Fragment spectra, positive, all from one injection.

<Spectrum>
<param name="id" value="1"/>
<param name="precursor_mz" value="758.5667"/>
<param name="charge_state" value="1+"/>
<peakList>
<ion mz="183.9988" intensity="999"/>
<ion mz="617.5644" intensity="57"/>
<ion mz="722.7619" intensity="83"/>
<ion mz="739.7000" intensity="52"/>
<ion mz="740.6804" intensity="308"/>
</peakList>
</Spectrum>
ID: Ion formula probably C42H81NO8P+. This scan alone may not settle the call. tR 1129 s.

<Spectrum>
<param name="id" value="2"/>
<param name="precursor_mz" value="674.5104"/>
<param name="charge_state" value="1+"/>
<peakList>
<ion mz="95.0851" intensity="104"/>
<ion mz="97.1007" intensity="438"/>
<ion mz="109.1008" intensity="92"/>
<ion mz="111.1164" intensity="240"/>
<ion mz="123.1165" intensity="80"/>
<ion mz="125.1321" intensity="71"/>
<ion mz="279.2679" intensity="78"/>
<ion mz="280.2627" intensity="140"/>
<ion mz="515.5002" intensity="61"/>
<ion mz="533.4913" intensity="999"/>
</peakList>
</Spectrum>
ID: C37H73NO7P+; most likely C37H72NO7P as [M+H]+. No structure assigned. tR 1137 s.
Peak formulas, by exact mass: 95.0851: C7H11+ | 97.1007: C7H13+ | 109.1008: C8H13+ | 111.1164: C8H15+ | 123.1165: C9H15+ | 125.1321: C9H17+ | 279.2679: C19H35O+ | 280.2627: C18H34NO+ | 515.5002: C32H67O4+ | 533.4913: C35H65O3+

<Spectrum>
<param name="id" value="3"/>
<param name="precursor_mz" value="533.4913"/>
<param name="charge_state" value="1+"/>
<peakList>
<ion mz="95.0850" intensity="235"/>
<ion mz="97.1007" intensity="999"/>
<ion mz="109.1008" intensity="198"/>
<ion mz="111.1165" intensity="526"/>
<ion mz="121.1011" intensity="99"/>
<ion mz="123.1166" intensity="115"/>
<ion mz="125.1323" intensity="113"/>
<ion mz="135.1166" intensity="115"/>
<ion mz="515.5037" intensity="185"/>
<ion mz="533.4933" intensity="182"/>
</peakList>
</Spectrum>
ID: Ion formula probably C35H65O3+. tR 1132 s.
Peak formulas, by exact mass: 95.0850: C7H11+ | 97.1007: C7H13+ | 109.1008: C8H13+ | 111.1165: C8H15+ | 121.1011: C9H13+ | 123.1166: C9H15+ | 125.1323: C9H17+ | 135.1166: C10H15+ | 533.4933: precursor

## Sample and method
Source given for the study: soil microbial community
Acquired on: LTQ Orbitrap Velos Pro
Preparation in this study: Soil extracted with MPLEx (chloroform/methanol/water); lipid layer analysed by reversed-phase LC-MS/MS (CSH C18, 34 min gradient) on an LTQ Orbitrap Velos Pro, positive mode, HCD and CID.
Run details: method: LC-MS/MS positive mode, reversed-phase lipidomics; time: 0 min after wet-up; material: arid grassland soil; treatment: dry soil, no rewetting
Dataset: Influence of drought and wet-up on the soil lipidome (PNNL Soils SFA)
Tags: soil lipidomics, drought, wet-up
Repository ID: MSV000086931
